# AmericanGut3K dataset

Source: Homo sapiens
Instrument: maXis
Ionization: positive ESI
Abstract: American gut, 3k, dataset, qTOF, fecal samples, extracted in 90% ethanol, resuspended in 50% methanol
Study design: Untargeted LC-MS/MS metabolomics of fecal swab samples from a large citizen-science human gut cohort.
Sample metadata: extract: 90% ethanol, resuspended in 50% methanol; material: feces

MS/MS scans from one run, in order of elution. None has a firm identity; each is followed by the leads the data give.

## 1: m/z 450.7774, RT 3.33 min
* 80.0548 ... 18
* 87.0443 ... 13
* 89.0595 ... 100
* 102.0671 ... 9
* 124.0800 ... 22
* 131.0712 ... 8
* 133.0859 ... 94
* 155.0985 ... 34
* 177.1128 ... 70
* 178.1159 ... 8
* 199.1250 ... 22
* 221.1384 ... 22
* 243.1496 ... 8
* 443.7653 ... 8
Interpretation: Small ions: 133.0859 C6H13O3+, 89.0595 C4H9O2+, 87.0443 C4H7O2+. Commonly read as 133.0859 (polyethylene glycol unit), 89.0595 (polyethylene glycol unit), though other structures fit.

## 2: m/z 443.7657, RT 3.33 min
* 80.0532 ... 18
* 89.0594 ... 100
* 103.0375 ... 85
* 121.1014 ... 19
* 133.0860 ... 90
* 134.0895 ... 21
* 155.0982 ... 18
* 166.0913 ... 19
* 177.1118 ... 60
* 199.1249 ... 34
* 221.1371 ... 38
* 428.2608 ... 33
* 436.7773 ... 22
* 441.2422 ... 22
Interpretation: Small ions: 133.0860 C6H13O3+, 121.1014 C9H13+, 89.0594 C4H9O2+. Commonly read as 133.0860 (polyethylene glycol unit), 89.0594 (polyethylene glycol unit), though other structures fit.

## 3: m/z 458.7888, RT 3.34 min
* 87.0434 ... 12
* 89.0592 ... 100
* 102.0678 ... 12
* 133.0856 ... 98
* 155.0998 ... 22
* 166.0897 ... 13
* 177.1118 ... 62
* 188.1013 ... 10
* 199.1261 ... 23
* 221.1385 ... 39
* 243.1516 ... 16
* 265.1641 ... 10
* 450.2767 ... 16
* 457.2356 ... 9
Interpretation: Small ions: 133.0856 C6H13O3+, 89.0592 C4H9O2+, 87.0434 C4H7O2+. Commonly read as 133.0856 (polyethylene glycol unit), 89.0592 (polyethylene glycol unit), though other structures fit.

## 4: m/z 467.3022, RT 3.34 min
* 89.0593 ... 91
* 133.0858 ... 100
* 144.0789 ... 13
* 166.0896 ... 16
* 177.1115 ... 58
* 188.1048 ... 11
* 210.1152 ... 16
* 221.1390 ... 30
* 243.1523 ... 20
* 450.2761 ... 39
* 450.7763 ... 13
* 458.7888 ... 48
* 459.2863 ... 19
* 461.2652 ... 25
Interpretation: Ion formula probably C26H43O7+. A better scan would help confirm this.

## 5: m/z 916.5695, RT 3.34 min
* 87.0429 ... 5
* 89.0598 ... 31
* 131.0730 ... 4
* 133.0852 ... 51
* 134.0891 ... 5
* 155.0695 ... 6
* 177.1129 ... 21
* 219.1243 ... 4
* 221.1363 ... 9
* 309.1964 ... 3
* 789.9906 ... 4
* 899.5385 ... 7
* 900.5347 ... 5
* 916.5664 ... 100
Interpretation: Ion formula probably C40H86NO21+. Class: Organooxygen compounds. Estimated probability 0.63.
Candidates for C40H82O21 [M+NH4]+, with the chance of each: OCCOCCOCCOCCOCCOCCOCCOCCOCCOCCOCCOCCOCCOCCOCCOCCOCCOCCOCCOCCO, p=0.47; other, p=0.53
Annotated peaks: m/z 916.5664 C40H86NO21+ (precursor); m/z 900.5347 C39H82NO21+ (loss of CH4); m/z 899.5385 C40H83O21+ (loss of NH3); m/z 155.0695 C8H11O3+; m/z 133.0852 C6H13O3+; m/z 89.0598 C4H9O2+; m/z 87.0429 C4H7O2+

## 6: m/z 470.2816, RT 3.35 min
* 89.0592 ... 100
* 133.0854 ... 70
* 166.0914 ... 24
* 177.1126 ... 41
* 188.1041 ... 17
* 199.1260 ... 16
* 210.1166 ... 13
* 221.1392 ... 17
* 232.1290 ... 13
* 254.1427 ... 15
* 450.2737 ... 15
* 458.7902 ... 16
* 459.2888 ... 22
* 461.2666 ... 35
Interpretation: Precursor loses HF to 450.2737. Small ions: 133.0854 C6H13O3+, 89.0592 C4H9O2+. Commonly read as 133.0854 (polyethylene glycol unit), 89.0592 (polyethylene glycol unit), though other structures fit.

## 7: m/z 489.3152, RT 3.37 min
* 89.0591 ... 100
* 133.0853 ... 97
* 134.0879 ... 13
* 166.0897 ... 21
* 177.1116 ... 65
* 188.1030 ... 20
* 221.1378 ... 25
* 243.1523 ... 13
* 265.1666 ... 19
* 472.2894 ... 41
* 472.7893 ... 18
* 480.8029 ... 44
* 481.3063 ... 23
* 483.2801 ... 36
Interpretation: Small ions: 133.0853 C6H13O3+, 89.0591 C4H9O2+. Commonly read as 133.0853 (polyethylene glycol unit), 89.0591 (polyethylene glycol unit), though other structures fit.

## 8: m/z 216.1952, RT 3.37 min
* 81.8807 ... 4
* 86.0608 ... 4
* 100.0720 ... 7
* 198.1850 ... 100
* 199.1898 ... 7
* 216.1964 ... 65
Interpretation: Ion formula C12H26NO2+; adduct and structure open. A better scan would help confirm this. Estimated probability 0.93.
Annotated peaks: m/z 216.1964 C12H26NO2+ (precursor); m/z 198.1850 C12H24NO+ (loss of H2O)

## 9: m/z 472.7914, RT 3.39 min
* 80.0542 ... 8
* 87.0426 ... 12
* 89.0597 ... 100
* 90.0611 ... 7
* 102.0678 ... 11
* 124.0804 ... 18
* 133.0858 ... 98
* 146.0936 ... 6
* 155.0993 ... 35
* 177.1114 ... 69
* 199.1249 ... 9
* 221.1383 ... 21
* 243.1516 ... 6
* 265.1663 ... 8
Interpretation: Small ions: 133.0858 C6H13O3+, 89.0597 C4H9O2+. Commonly read as 133.0858 (polyethylene glycol unit), 89.0597 (polyethylene glycol unit), though other structures fit.

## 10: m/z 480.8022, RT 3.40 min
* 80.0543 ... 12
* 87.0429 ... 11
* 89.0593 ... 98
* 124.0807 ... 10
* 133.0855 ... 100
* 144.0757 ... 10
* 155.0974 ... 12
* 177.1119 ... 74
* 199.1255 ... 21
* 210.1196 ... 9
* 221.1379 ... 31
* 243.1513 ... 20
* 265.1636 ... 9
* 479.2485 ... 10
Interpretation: Small ions: 133.0855 C6H13O3+, 89.0593 C4H9O2+. Commonly read as 133.0855 (polyethylene glycol unit), 89.0593 (polyethylene glycol unit), though other structures fit.

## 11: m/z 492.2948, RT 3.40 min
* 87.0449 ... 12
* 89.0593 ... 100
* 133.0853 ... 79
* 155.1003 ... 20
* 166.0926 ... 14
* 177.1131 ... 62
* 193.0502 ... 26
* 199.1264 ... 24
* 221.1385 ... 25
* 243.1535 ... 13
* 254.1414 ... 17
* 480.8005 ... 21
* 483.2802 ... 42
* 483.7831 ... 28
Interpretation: Small ions: 133.0853 C6H13O3+, 89.0593 C4H9O2+. Commonly read as 133.0853 (polyethylene glycol unit), 89.0593 (polyethylene glycol unit), though other structures fit.

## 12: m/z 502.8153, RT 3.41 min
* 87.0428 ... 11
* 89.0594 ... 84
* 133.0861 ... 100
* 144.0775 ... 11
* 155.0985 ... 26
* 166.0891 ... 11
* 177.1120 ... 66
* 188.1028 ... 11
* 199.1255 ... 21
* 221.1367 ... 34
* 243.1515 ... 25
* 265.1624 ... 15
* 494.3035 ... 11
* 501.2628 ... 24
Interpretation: Small ions: 89.0594 C4H9O2+. Commonly read as 89.0594 (polyethylene glycol unit), though other structures fit.

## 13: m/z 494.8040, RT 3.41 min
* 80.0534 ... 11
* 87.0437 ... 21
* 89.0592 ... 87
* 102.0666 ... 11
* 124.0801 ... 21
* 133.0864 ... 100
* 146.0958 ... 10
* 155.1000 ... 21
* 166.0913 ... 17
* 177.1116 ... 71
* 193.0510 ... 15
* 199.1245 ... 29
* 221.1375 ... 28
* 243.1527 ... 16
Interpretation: Small ions: 146.0958 C10H12N+, 89.0592 C4H9O2+, 87.0437 C4H7O2+. Commonly read as 89.0592 (polyethylene glycol unit), though other structures fit.

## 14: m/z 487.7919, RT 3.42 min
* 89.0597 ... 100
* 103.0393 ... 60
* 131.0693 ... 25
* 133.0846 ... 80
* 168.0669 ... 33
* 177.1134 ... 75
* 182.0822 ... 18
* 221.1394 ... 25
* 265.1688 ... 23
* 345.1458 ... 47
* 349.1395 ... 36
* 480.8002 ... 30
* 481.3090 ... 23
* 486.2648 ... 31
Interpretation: Small ions: 89.0597 C4H9O2+. Commonly read as 89.0597 (polyethylene glycol unit), though other structures fit.

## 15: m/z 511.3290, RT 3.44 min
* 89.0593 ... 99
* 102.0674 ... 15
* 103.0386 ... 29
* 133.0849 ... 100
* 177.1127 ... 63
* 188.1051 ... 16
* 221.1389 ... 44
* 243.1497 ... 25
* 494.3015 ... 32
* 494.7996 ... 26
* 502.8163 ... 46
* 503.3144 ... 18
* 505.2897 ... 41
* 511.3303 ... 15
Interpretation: Precursor loses NH3 to 494.3015. Small ions: 103.0386 C4H7O3+, 89.0593 C4H9O2+. Commonly read as 89.0593 (polyethylene glycol unit), though other structures fit.

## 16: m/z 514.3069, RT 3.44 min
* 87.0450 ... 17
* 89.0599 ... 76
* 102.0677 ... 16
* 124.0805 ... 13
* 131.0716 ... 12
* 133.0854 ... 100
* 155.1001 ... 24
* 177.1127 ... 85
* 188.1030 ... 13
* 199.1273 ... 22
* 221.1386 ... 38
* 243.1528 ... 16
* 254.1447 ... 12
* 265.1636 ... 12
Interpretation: Small ions: 133.0854 C6H13O3+, 89.0599 C4H9O2+. Commonly read as 133.0854 (polyethylene glycol unit), 89.0599 (polyethylene glycol unit), though other structures fit.

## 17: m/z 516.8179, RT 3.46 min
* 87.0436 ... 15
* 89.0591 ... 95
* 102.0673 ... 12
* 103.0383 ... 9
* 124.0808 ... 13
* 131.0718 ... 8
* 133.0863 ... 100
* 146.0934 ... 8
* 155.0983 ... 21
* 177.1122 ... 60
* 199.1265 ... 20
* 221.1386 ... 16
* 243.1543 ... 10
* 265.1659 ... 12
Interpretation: Small ions: 103.0383 C4H7O3+, 89.0591 C4H9O2+, 87.0436 C4H7O2+. Commonly read as 89.0591 (polyethylene glycol unit), though other structures fit.

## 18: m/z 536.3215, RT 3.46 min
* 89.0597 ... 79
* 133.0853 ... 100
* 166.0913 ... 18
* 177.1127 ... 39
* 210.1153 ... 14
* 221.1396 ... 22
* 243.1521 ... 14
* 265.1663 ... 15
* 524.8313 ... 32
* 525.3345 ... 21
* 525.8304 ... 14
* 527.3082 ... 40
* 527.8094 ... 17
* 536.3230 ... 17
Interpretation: Small ions: 133.0853 C6H13O3+, 89.0597 C4H9O2+. Commonly read as 133.0853 (polyethylene glycol unit), 89.0597 (polyethylene glycol unit), though other structures fit.

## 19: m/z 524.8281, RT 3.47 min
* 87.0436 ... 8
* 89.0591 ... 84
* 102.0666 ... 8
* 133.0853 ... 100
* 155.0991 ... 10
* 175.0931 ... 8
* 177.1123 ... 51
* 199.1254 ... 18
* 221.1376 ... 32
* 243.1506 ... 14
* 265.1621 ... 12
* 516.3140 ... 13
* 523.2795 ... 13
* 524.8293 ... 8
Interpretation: Small ions: 133.0853 C6H13O3+, 89.0591 C4H9O2+, 87.0436 C4H7O2+. Commonly read as 133.0853 (polyethylene glycol unit), 89.0591 (polyethylene glycol unit), though other structures fit.

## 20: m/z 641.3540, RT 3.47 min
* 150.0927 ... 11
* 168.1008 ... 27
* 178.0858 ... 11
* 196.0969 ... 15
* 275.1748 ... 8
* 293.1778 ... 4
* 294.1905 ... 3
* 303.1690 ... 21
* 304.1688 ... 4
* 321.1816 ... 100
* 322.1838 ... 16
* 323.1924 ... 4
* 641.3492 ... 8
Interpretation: Ion formula probably C34H49N4O8+. This ion alone may not settle the call.

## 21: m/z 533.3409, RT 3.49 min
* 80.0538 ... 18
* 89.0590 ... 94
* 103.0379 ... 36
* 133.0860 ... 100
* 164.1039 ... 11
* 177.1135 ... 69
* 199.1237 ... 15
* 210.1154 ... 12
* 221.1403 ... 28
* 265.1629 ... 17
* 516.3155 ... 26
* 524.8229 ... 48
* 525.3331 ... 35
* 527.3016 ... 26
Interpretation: Small ions: 133.0860 C6H13O3+, 89.0590 C4H9O2+. Commonly read as 133.0860 (polyethylene glycol unit), 89.0590 (polyethylene glycol unit), though other structures fit.

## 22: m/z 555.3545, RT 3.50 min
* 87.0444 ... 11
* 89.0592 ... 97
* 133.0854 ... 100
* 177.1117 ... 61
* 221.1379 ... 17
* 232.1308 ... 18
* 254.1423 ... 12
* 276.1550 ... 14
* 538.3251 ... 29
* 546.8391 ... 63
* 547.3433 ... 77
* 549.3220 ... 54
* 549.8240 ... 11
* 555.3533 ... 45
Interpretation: Small ions: 133.0854 C6H13O3+, 89.0592 C4H9O2+. Commonly read as 133.0854 (polyethylene glycol unit), 89.0592 (polyethylene glycol unit), though other structures fit.

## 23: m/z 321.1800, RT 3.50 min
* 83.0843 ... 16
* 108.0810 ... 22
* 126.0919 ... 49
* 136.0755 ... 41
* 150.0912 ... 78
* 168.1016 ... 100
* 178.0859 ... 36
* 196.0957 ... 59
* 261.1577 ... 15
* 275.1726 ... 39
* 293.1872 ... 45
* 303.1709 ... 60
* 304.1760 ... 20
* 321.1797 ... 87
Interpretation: Likely formula C17H24N2O4 ([M+H]+, ion C17H25N2O4+). Estimated probability 0.90.
Annotated peaks: m/z 321.1797 C17H25N2O4+ (precursor); m/z 196.0957 C10H14NO3+ (loss of C7H11NO); m/z 178.0859 C10H12NO2+ (loss of C7H13NO2); m/z 168.1016 C9H14NO2+ (loss of C8H11NO2); m/z 150.0912 C9H12NO+ (loss of C8H13NO3); m/z 136.0755 C8H10NO+ (loss of C9H15NO3); m/z 126.0919 C7H12NO+ (loss of C10H13NO3); m/z 108.0810 C7H10N+

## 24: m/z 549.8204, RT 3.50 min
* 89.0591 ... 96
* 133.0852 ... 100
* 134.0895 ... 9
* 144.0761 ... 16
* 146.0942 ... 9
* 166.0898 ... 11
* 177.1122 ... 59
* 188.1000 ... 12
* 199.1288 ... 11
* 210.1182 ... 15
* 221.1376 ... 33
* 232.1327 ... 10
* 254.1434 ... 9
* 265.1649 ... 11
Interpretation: Small ions: 144.0761 C5H10N3O2+, 133.0852 C6H13O3+, 89.0591 C4H9O2+. Commonly read as 133.0852 (polyethylene glycol unit), 89.0591 (polyethylene glycol unit), though other structures fit.

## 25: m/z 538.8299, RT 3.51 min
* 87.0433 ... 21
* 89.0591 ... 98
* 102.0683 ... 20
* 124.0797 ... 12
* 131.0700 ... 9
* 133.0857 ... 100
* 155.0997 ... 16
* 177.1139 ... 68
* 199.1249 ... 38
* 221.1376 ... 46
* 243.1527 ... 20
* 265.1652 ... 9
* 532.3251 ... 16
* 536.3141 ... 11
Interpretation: Small ions: 133.0857 C6H13O3+, 131.0700 C6H11O3+, 89.0591 C4H9O2+, 87.0433 C4H7O2+. Commonly read as 133.0857 (polyethylene glycol unit), 89.0591 (polyethylene glycol unit), though other structures fit.

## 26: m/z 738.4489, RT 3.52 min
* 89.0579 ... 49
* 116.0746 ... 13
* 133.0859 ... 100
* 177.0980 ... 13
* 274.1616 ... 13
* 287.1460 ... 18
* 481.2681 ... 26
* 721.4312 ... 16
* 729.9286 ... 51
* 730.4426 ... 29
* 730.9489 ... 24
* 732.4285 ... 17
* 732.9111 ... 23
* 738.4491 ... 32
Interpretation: Ion formula probably C32H68NO17+. This spectrum alone may not be enough to confirm it. Much of the strong signal is not assigned to this ion.

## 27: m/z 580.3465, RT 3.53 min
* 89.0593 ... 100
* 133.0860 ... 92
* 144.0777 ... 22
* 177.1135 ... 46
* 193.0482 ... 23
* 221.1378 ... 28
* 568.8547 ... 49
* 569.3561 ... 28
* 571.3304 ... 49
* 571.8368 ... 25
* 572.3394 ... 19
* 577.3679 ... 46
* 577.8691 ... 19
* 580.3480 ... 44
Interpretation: Small ions: 133.0860 C6H13O3+, 89.0593 C4H9O2+. Commonly read as 133.0860 (polyethylene glycol unit), 89.0593 (polyethylene glycol unit), though other structures fit.

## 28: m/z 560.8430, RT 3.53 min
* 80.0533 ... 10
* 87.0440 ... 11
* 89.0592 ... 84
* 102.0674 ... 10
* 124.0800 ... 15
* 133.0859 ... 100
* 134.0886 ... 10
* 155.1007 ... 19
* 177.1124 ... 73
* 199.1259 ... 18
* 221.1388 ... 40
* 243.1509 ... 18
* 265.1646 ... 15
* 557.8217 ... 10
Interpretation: Small ions: 133.0859 C6H13O3+, 89.0592 C4H9O2+, 87.0440 C4H7O2+. Commonly read as 133.0859 (polyethylene glycol unit), 89.0592 (polyethylene glycol unit), though other structures fit.

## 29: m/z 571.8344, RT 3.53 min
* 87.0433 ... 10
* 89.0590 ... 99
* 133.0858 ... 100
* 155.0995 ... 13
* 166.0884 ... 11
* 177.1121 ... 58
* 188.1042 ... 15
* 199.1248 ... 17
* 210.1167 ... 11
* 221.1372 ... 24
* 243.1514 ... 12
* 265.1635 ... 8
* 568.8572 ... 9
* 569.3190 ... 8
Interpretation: Small ions: 133.0858 C6H13O3+, 89.0590 C4H9O2+. Commonly read as 133.0858 (polyethylene glycol unit), 89.0590 (polyethylene glycol unit), though other structures fit.
